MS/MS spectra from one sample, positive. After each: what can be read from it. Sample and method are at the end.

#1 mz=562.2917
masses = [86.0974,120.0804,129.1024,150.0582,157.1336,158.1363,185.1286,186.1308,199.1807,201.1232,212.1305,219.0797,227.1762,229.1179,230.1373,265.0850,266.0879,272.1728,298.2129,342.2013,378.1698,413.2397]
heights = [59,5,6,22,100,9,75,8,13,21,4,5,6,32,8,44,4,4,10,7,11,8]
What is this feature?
Fragments with one fitting formula: 157.1336 C8H17N2O+. Eluted at 210 s.

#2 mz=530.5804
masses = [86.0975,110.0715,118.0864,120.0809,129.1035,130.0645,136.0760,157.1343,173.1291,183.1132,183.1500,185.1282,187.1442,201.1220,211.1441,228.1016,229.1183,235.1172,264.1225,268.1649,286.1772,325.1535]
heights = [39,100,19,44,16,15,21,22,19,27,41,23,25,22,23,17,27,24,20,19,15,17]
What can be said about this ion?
Fragments with one fitting formula: 136.0760 C8H10NO+, 130.0645 C9H8N+, 118.0864 C5H12NO2+. Commonly read as 136.0760 (tyrosine immonium), 130.0645 (indole methylene), though other structures fit. Eluted at 210 s.

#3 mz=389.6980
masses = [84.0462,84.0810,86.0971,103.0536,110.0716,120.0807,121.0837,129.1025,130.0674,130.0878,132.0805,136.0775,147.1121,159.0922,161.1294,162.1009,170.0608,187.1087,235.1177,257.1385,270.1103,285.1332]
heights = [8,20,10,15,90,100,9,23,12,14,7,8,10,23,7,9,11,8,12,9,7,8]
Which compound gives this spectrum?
Fragments with one fitting formula: 159.0922 C10H11N2+, 147.1121 C6H15N2O2+, 132.0805 C9H10N+, 103.0536 C8H7+, 84.0810 C5H10N+. Commonly read as 159.0922 (tryptophan immonium), 84.0810 (lysine or pipecolate immonium), though other structures fit. Eluted at 210 s.

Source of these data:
Organism: Mus musculus
Mass spectrometer: impact
Sample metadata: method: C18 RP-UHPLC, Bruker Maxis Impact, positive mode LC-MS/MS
Tags: GNPS, Metabolomics, mus musculus
MassIVE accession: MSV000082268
